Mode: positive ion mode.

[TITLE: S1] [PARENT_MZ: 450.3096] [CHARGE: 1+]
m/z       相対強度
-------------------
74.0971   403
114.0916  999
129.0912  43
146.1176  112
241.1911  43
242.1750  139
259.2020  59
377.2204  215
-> By mass alone: 146.1176 C7H16NO2+, 114.0916 C6H12NO+, 74.0971 C4H12N+. Eluted at 384 s.

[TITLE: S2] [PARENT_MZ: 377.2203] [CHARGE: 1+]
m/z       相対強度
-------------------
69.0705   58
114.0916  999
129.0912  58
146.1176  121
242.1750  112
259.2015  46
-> Formula candidates: C17H34N2O5P+ (score 0.32, explains 75%). By mass alone: 146.1176 C7H16NO2+, 129.0912 C7H13O2+, 114.0916 C6H12NO+, 69.0705 C5H9+. Eluted at 384 s.

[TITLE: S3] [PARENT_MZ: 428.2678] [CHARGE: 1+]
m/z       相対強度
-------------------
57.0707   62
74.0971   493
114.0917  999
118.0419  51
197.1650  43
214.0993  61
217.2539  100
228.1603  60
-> By mass alone: 114.0917 C6H12NO+, 74.0971 C4H12N+. Eluted at 385 s.

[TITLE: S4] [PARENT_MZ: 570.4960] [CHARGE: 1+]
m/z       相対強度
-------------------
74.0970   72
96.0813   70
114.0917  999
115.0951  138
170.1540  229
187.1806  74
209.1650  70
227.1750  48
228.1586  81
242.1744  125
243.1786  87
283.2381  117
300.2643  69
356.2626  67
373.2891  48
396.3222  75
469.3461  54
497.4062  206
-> By mass alone: 170.1540 C10H20NO+, 114.0917 C6H12NO+, 96.0813 C6H10N+, 74.0970 C4H12N+. Eluted at 385 s.

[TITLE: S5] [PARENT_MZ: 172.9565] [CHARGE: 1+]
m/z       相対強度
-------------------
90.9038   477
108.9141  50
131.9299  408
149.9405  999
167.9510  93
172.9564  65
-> Likely inorganic or metal-containing ion. Estimated probability 0.80. Eluted at 385 s.

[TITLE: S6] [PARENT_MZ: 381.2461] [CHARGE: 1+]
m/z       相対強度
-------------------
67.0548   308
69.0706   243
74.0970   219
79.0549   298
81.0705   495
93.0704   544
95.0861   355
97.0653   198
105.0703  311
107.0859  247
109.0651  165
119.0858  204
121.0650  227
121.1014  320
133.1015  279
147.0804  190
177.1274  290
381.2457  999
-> By mass alone: 147.0804 C10H11O+, 133.1015 C10H13+, 121.1014 C9H13+, 121.0650 C8H9O+, 119.0858 C9H11+, 109.0651 C7H9O+, 107.0859 C8H11+, 105.0703 C8H9+, 97.0653 C6H9O+, 95.0861 C7H11+, 93.0704 C7H9+, 81.0705 C6H9+, 79.0549 C6H7+, 74.0970 C4H12N+, 67.0548 C5H7+. Eluted at 386 s.

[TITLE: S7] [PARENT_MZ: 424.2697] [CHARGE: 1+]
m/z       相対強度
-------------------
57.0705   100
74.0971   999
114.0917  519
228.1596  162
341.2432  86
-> Tentative composition C23H38NO6+. A better scan would help confirm this. Estimated probability 0.70. Eluted at 386 s.
Peak formulas, by exact mass: 57.0705 C4H9+; 74.0971 C4H12N+; 114.0917 C6H12NO+; 228.1596 C12H22NO3+

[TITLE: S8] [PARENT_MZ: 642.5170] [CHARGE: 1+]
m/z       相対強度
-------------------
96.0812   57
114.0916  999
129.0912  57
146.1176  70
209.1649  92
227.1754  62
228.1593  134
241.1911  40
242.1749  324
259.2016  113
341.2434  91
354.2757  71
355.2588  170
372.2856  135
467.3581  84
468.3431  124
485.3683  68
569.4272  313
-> By mass alone: 146.1176 C7H16NO2+, 129.0912 C7H13O2+, 114.0916 C6H12NO+, 96.0812 C6H10N+. Eluted at 386 s.

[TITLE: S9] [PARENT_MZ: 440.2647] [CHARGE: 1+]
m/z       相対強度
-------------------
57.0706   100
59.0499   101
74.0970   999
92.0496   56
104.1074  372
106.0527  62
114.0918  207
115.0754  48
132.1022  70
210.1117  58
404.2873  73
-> Tentative composition C23H38NO7+. Another ion of the same compound would help confirm this. Estimated probability 0.77. Eluted at 387 s.
Peak formulas, by exact mass: 57.0706 C4H9+; 59.0499 C3H7O+; 74.0970 C4H12N+; 92.0496 C6H6N+; 104.1074 C5H14NO+; 114.0918 C6H12NO+; 115.0754 C6H11O2+; 132.1022 C6H14NO2+

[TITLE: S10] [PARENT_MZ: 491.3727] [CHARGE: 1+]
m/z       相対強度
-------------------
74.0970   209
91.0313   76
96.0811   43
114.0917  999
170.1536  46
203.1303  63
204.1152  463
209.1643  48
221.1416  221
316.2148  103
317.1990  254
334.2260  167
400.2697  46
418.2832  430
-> By mass alone: 114.0917 C6H12NO+, 74.0970 C4H12N+. Eluted at 388 s.

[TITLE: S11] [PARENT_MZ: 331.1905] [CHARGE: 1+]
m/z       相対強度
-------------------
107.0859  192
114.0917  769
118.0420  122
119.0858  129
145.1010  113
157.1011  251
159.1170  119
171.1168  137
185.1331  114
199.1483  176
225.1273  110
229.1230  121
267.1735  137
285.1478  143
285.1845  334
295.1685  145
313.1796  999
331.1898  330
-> Ion formula C20H27O4+; adduct and structure open. Eluted at 388 s.

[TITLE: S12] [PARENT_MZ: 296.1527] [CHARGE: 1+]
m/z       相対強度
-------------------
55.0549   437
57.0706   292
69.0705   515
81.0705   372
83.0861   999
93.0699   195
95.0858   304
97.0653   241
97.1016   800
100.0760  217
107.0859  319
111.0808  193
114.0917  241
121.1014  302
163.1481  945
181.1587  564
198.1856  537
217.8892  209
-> By mass alone: 121.1014 C9H13+, 114.0917 C6H12NO+, 111.0808 C7H11O+, 107.0859 C8H11+, 100.0760 C5H10NO+, 97.1016 C7H13+, 97.0653 C6H9O+, 95.0858 C7H11+, 93.0699 C7H9+, 83.0861 C6H11+, 81.0705 C6H9+, 69.0705 C5H9+. Eluted at 389 s.

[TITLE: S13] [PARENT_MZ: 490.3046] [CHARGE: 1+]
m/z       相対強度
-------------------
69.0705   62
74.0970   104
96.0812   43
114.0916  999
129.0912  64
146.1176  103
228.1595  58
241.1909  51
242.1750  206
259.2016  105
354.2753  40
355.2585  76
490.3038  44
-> By mass alone: 146.1176 C7H16NO2+, 129.0912 C7H13O2+, 114.0916 C6H12NO+, 74.0970 C4H12N+, 69.0705 C5H9+. Eluted at 391 s.

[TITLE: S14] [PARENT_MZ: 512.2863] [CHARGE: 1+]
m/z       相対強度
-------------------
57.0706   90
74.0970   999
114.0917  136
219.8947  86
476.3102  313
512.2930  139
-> Tentative composition C26H42NO9+. Another ion of the same compound would help confirm this. Estimated probability 0.74. Eluted at 391 s.
Peak formulas, by exact mass: 57.0706 C4H9+; 74.0970 C4H12N+; 114.0917 C6H12NO+; 512.2930 precursor

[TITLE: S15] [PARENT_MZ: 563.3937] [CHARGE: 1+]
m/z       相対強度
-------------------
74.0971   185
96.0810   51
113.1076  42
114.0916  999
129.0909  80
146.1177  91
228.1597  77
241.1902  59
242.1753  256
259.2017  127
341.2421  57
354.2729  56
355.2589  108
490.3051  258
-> By mass alone: 146.1177 C7H16NO2+, 114.0916 C6H12NO+, 96.0810 C6H10N+, 74.0971 C4H12N+. Eluted at 391 s.

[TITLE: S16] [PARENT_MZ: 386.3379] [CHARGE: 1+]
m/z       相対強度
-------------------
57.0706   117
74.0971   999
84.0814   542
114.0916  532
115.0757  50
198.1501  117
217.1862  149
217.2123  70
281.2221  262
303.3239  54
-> Formula candidates: C21H44N3O3+ (score 0.63, explains 59%). If right, neutral C21H43N3O3, [M+H]+. Assuming C21H44N3O3+: fragment formulas: 198.1501 C11H20NO2+, 115.0757 C6H11O2+, 114.0916 C6H12NO+, 84.0814 C5H10N+, 74.0971 C4H12N+, 57.0706 C4H9+. Eluted at 392 s.

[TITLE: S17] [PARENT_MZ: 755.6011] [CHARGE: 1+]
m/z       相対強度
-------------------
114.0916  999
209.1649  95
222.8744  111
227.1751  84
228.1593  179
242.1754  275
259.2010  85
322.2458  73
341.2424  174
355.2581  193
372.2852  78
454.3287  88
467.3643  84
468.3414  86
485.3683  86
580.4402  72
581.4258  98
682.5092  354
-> By mass alone: 114.0916 C6H12NO+. Eluted at 392 s.

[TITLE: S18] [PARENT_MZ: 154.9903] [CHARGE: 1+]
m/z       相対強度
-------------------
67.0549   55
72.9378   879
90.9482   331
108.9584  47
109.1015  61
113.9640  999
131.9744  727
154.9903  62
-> Likely inorganic or metal-containing ion. Estimated probability 0.80. Eluted at 395 s.

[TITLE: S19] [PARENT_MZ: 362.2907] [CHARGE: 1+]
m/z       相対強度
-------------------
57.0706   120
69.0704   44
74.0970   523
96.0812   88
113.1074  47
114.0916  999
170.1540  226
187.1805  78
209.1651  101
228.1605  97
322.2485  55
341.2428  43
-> Formula candidates: C19H40NO5+ (score 0.45, explains 38%). By mass alone: 114.0916 C6H12NO+, 96.0812 C6H10N+, 74.0970 C4H12N+. Eluted at 396 s.

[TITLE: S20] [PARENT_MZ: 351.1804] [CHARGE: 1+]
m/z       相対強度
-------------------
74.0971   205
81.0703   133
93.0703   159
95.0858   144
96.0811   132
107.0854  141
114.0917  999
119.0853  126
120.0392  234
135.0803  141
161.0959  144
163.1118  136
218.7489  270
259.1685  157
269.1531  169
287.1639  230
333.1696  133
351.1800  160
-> Ion C19H27O6+, likely [M+H]+ of C19H26O6; structure open. Eluted at 397 s.

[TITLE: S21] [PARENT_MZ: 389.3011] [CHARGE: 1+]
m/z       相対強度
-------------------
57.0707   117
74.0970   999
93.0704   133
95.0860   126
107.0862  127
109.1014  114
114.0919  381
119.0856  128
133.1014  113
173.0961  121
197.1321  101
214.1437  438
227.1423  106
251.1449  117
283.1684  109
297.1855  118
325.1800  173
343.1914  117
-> By mass alone: 133.1014 C10H13+, 119.0856 C9H11+, 114.0919 C6H12NO+, 109.1014 C8H13+, 107.0862 C8H11+, 95.0860 C7H11+, 93.0704 C7H9+, 74.0970 C4H12N+. Eluted at 398 s.

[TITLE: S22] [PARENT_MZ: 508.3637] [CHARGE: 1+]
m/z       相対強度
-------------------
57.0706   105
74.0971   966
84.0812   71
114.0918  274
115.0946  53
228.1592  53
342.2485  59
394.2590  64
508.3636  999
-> Formula candidates: C29H50NO6+ (score 0.94, explains 54%). If right, neutral C29H49NO6, [M+H]+. Assuming C29H50NO6+: fragment formulas: 394.2590 C22H36NO5+, 228.1592 C12H22NO3+, 114.0918 C6H12NO+, 84.0812 C5H10N+, 74.0971 C4H12N+, 57.0706 C4H9+. Eluted at 398 s.

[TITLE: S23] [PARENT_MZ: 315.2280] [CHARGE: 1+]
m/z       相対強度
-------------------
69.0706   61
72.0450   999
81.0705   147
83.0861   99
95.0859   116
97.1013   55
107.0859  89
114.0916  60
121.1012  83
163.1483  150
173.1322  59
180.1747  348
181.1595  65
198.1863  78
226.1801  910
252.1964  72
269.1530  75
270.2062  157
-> Tentative composition C16H31N2O4+. Estimated probability 0.77. Eluted at 400 s.
Peak formulas, by exact mass: 69.0706 C5H9+; 72.0450 C3H6NO+; 81.0705 C6H9+; 83.0861 C6H11+; 95.0859 C7H11+; 97.1013 C7H13+; 107.0859 C8H11+; 114.0916 C6H12NO+; 121.1012 C9H13+; 163.1483 C12H19+; 173.1322 C13H17+; 180.1747 C12H22N+; 181.1595 C12H21O+; 198.1863 C12H24NO+; 226.1801 C13H24NO2+; 252.1964 C15H26NO2+

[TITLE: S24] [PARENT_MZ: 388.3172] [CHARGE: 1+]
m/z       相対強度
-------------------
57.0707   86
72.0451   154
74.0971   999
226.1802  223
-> Formula candidates: C20H42N3O4+ (score 0.12, explains 38%). By mass alone: 74.0971 C4H12N+. Eluted at 401 s.

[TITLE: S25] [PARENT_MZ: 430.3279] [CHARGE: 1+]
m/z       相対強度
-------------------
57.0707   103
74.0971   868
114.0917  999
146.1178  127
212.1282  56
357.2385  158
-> Formula candidates: C22H44N3O5+ (score 0.84, explains 80%). If right, neutral C22H43N3O5, [M+H]+. Assuming C22H44N3O5+: fragments: 357.2385 C18H33N2O5+, 212.1282 C11H18NO3+, 146.1178 C7H16NO2+, 114.0917 C6H12NO+, 74.0971 C4H12N+, 57.0707 C4H9+. Eluted at 406 s.

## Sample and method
Source given for the study: environmental samples
Acquired on: Q Exactive
Setting: shipboard incubation experiment
Material: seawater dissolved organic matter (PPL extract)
Method: LC-MS/MS positive mode, Q Exactive
Study: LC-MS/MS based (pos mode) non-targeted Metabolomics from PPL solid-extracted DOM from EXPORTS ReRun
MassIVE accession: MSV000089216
